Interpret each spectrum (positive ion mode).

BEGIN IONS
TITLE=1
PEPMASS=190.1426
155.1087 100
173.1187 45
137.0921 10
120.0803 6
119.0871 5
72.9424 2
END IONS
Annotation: C9H20NO3+; most likely C9H16O3 as [M+NH4]+. No structure assigned. RT 878 s.
Peak formulas, by exact mass: m/z 119.0871 C9H11+ (H9NO3 lost); m/z 155.1087 C9H15O2+ (H2O + NH3 lost); m/z 173.1187 C9H17O3+ (NH3 lost)
Structure candidates for C9H16O3 [M+NH4]+, most likely first: 14% 8-oxo-nonanoic acid, CC(=O)CCCCCCC(=O)O; 4% FA 9:1+1O, O=CCCCCCCCC(=O)O; 82% something else

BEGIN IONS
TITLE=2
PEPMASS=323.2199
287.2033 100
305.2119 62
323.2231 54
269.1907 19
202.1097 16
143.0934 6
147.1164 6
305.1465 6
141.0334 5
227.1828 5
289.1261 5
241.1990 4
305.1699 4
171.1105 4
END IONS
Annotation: C19H31O4+; most likely C19H30O4 as [M+H]+. No structure assigned. RT 878 s.
Peak formulas, by exact mass: m/z 147.1164 C11H15+; m/z 227.1828 C17H23+ (C2H8O4 lost); m/z 241.1990 C18H25+ (CH6O4 lost); m/z 269.1907 C19H25O+ (3 H2O lost); m/z 287.2033 C19H27O2+ (2 H2O lost); m/z 305.2119 C19H29O3+ (H2O lost); m/z 323.2231 precursor

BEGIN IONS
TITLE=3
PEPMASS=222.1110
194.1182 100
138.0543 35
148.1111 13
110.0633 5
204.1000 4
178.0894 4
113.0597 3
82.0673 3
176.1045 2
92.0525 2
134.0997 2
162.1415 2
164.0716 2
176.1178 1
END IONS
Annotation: C12H16NO3+; most likely C12H15NO3 as [M+H]+. No structure assigned. RT 881 s.
Peak formulas, by exact mass: m/z 138.0543 C7H8NO2+ (C5H8O lost); m/z 148.1111 C10H14N+ (C2H2O3 lost); m/z 194.1182 C11H16NO2+ (CO lost)

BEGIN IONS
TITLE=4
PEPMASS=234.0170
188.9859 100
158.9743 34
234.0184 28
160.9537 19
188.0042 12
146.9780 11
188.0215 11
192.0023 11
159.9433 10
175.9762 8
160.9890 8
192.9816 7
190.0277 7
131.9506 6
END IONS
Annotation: Likely inorganic or metal-containing ion. This scan alone may not settle the call. RT 881 s.

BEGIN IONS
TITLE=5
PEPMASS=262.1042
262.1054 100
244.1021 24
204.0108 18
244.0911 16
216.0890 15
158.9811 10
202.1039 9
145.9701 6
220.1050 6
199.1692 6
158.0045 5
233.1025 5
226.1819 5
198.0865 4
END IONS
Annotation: Best ion formula, uncertain: C12H17NNaO4+. This scan alone may not settle the call. RT 882 s.

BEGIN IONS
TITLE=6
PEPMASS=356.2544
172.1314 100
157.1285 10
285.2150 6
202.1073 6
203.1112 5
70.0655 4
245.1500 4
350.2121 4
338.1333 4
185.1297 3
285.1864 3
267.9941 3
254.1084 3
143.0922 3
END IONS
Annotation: Best ion formula, uncertain: C18H34N3O4+. Some main peaks are unassigned, so the spectrum may be mixed. RT 883 s.

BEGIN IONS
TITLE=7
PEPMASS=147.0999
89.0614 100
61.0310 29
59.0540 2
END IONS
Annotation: Best ion formula, uncertain: C7H15O3+. RT 884 s.
Peak formulas, by exact mass: m/z 89.0614 C4H9O2+ (C3H6O lost)

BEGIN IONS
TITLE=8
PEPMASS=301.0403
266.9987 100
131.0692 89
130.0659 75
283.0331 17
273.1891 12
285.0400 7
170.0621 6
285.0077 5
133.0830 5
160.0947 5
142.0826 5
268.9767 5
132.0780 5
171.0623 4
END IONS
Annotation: Likely siloxane background ion. RT 886 s.

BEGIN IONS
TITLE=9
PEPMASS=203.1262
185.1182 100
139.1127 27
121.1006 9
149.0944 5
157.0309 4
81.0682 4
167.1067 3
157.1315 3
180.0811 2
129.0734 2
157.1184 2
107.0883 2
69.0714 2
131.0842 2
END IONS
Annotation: [M+H]+ of C10H18O4; a weak lead is Sebacic acid, O=C(O)CCCCCCCCC(=O)O or something close to it. Class: Fatty Acyls. RT 890 s.
Peak formulas, by exact mass: m/z 121.1006 C9H13+ (CH6O4 lost); m/z 139.1127 C9H15O+ (CH2O2 + H2O lost); m/z 185.1182 C10H17O3+ (H2O lost)
Structure candidates for C10H18O4 [M+H]+, most likely first: 44% Sebacic acid, O=C(O)CCCCCCCCC(=O)O; 56% something else

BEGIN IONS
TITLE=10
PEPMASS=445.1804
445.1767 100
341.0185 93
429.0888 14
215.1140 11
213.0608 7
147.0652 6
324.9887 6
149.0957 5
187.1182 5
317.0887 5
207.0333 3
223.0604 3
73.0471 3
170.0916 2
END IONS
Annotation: Likely siloxane background ion. RT 891 s.

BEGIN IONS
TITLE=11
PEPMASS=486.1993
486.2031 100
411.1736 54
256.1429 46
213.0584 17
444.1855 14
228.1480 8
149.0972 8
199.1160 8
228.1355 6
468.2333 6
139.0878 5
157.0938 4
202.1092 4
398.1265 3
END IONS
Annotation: C20H32N5O7S+; most likely C20H31N5O7S as [M+H]+. No structure assigned. Class: Carboxylic acids and derivatives. RT 891 s.
Peak formulas, by exact mass: m/z 139.0878 C7H11N2O+; m/z 149.0972 C10H13O+; m/z 199.1160 C11H19OS+; m/z 213.0584 C10H13O3S+; m/z 228.1355 C10H18N3O3+; m/z 411.1736 C18H27N4O5S+ (C2H5NO2 lost); m/z 444.1855 C19H30N3O7S+ (CH2N2 lost); m/z 486.2031 precursor
Structure candidates for C20H31N5O7S [M+H]+, most likely first: 15% COc1cc(C)c(S(=O)(=O)NC(N)=NCCCC(NC(C)=O)C(=O)NCC(=O)O)c(C)c1C (in silico); 85% something else

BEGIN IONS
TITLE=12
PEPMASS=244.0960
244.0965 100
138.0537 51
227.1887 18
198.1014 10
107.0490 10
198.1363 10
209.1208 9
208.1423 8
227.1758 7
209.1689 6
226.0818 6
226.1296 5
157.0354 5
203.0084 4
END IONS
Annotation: Best ion formula, uncertain: C14H14NO3+. This scan alone may not settle the call. RT 895 s.

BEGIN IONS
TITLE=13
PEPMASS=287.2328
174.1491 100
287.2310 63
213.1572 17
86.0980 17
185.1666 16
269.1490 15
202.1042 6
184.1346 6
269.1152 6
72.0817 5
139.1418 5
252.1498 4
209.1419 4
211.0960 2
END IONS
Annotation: C15H31N2O3+; most likely C15H30N2O3 as [M+H]+. No structure assigned. This scan alone may not settle the call. RT 895 s.
Peak formulas, by exact mass: m/z 72.0817 C4H10N+; m/z 86.0980 C5H12N+; m/z 174.1491 C9H20NO2+; m/z 184.1346 C10H18NO2+; m/z 185.1666 C10H21N2O+; m/z 287.2310 precursor

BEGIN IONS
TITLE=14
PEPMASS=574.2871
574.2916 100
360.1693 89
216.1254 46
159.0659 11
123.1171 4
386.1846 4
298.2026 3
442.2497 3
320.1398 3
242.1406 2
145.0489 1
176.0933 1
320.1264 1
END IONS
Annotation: Best ion formula, uncertain: C27H44NO12+. This scan alone may not settle the call. RT 903 s.
Peak formulas, by exact mass: m/z 123.1171 C9H15+; m/z 159.0659 C7H11O4+; m/z 216.1254 C10H18NO4+; m/z 360.1693 C16H26NO8+; m/z 574.2916 precursor

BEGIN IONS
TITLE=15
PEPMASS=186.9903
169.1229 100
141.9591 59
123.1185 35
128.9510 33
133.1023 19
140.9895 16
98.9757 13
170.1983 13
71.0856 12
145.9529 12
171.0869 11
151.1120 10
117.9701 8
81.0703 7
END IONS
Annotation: Likely inorganic or metal-containing ion. This scan alone may not settle the call. RT 905 s.

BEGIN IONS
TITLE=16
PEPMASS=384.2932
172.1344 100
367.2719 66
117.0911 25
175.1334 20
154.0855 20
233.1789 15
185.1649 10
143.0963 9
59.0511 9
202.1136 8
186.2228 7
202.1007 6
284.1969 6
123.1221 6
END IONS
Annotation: Best ion formula, uncertain: C25H38NO2+. RT 908 s.
Peak formulas, by exact mass: m/z 59.0511 C3H7O+; m/z 117.0911 C6H13O2+; m/z 154.0855 C8H12NO2+; m/z 172.1344 C9H18NO2+; m/z 186.2228 C12H28N+

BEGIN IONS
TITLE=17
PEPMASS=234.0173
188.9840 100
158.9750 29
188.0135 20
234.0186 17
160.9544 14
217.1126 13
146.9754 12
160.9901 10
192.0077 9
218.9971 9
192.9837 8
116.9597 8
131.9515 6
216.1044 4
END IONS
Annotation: Reads as calcium adduct ion (CaC8H11O4Na+). RT 909 s.

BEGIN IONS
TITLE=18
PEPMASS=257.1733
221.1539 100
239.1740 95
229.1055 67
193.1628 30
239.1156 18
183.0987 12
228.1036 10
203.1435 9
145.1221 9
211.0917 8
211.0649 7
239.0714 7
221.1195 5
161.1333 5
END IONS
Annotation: The ion is C14H25O4+. This scan alone may not settle the call. Some main peaks are unassigned, so the spectrum may be mixed. RT 909 s.

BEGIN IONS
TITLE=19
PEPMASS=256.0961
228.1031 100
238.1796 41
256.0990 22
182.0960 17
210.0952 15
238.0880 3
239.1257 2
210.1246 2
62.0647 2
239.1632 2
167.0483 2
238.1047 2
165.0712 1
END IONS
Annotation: C15H14NO3+; most likely C15H13NO3 as [M+H]+. No structure assigned. RT 911 s.
Peak formulas, by exact mass: m/z 182.0960 C13H12N+ (C2H2O3 lost); m/z 228.1031 C14H14NO2+ (CO lost); m/z 256.0990 precursor

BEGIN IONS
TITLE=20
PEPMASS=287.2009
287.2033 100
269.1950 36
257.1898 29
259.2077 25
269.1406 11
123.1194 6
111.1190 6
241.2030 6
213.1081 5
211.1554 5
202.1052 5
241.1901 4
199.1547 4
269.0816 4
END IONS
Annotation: Best ion formula, uncertain: C19H27O2+. RT 911 s.

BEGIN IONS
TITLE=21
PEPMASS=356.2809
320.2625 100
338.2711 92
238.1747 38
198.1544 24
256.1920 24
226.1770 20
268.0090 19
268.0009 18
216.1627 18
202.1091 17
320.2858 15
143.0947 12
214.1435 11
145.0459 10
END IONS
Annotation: Best ion formula, uncertain: C20H38NO4+. This scan alone may not settle the call. RT 911 s.
Peak formulas, by exact mass: m/z 202.1091 C9H16NO4+; m/z 214.1435 C11H20NO3+; m/z 216.1627 C11H22NO3+; m/z 256.1920 C14H26NO3+; m/z 320.2625 C20H34NO2+ (2 H2O lost); m/z 338.2711 C20H36NO3+ (H2O lost)

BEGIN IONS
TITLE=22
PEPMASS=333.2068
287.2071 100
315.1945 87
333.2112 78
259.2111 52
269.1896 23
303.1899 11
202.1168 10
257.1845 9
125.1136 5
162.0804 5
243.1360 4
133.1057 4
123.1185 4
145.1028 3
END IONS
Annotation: Best ion formula, uncertain: C20H29O4+. RT 913 s.

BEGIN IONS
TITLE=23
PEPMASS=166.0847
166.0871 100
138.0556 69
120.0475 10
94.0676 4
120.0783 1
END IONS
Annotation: Tentatively benzocaine, CCOC(=O)c1ccc(N)cc1 (C9H11NO2, [M+H]+). RT 915 s.
Peak formulas, by exact mass: m/z 138.0556 C7H8NO2+ (C2H4 lost); m/z 166.0871 precursor
Structure candidates for C9H11NO2 [M+H]+, most likely first: 67% benzocaine, CCOC(=O)c1ccc(N)cc1; 10% Ethyl 3-aminobenzoate, CCOC(=O)c1cccc(N)c1; 23% something else

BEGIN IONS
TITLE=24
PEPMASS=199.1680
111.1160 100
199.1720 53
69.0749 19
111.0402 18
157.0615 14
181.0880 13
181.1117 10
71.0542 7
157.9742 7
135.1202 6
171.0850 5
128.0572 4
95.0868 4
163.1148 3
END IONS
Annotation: Best ion formula, uncertain: C12H23O2+. This scan alone may not settle the call. RT 915 s.
Peak formulas, by exact mass: m/z 111.1160 C8H15+ (C4H8O2 lost); m/z 199.1720 precursor
Structure candidates, most likely first: 9% 1-Octen-3-yl butyrate, C=CC(CCCCC)OC(=O)CCC as [M+H]+; 3% CC(C)C(=O)OCC(C)(C)C(O)C(C)C as [M+H-H2O]+; 88% something else

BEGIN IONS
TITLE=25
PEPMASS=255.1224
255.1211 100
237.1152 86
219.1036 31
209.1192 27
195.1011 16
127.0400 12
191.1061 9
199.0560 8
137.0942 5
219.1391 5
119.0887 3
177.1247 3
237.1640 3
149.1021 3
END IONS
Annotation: C13H19O5+; most likely C13H18O5 as [M+H]+. No structure assigned. RT 918 s.
Peak formulas, by exact mass: m/z 127.0400 C6H7O3+; m/z 191.1061 C12H15O2+ (CH2O2 + H2O lost); m/z 195.1011 C11H15O3+ (C2H4O2 lost); m/z 209.1192 C12H17O3+ (CH2O2 lost); m/z 219.1036 C13H15O3+ (2 H2O lost); m/z 237.1152 C13H17O4+ (H2O lost); m/z 255.1211 precursor
Structure candidates for C13H18O5 [M+H]+, most likely first: 6% CC(=O)C(CC(=O)O)C1=C(O)CC(C)(C)CC1=O; 5% Phomalone, CCCC(=O)c1c(OC)cc(O)c(CCO)c1O; 4% CCC12OC(C3OOC1O3)C1CCCCC2C1=O; 85% something else

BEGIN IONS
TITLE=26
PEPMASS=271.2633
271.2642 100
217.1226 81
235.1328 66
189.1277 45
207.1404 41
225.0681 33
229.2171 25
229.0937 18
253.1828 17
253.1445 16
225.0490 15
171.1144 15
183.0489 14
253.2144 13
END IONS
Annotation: Best ion formula, uncertain: C17H35O2+. This scan alone may not settle the call. Some main peaks are unassigned, so the spectrum may be mixed. RT 918 s.

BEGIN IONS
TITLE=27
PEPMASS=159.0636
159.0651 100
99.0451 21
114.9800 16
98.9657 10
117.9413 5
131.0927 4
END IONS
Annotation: Best ion formula, uncertain: C7H11O4+. RT 921 s.

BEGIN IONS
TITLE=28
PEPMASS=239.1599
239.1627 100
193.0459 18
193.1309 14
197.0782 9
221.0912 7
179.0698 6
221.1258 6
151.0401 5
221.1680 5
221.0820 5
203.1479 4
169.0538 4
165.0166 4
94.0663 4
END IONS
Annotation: Best ion formula, uncertain: C12H24NaO3+. Another ion of the same compound would help confirm this. RT 923 s.

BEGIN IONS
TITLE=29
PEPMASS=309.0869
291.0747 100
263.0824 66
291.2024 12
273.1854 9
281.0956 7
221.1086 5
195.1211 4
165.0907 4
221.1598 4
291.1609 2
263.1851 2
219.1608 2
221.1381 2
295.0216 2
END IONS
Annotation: Tentatively Flazin, O=C(O)c1cc2c([nH]c3ccccc32)c(-c2ccc(CO)o2)n1 (C17H12N2O4, [M+H]+). RT 924 s.
Peak formulas, by exact mass: m/z 221.1086 C15H13N2+ (C2O4 lost); m/z 263.0824 C16H11N2O2+ (CH2O2 lost); m/z 281.0956 C16H13N2O3+ (CO lost); m/z 291.0747 C17H11N2O3+ (H2O lost)
Structure candidates for C17H12N2O4 [M+H]+, most likely first: 66% Flazin, O=C(O)c1cc2c([nH]c3ccccc32)c(-c2ccc(CO)o2)n1; 6% Chaetominedione, O=c1[nH]c(=O)c(-c2ccc(CO)o2)c2[nH]c3ccccc3cc1-2; 3% O=C(O)c1ccc2c(=O)n3c(c(O)c2n1)-c1ccccc1CC3; 3% O=C1c2ncccc2-c2[nH]c(=O)c3cc(CO)c(CO)cc3c21; 22% something else

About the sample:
MS platform: TripleTOF 5600
Preparation in this study: Cell-free supernatant lyophilized, extracted with cold acetone, resuspended in water:acetonitrile 95:5. Phenyl-Hexyl nanoLC, TripleTOF 5600+ ESI positive, data-dependent acquisition.
Sample: run type: medium control; method: TripleTOF 5600+ positive, Phenyl-Hexyl nanoLC; material: culture medium; treatment: 1 M NaCl (optimal)
Project: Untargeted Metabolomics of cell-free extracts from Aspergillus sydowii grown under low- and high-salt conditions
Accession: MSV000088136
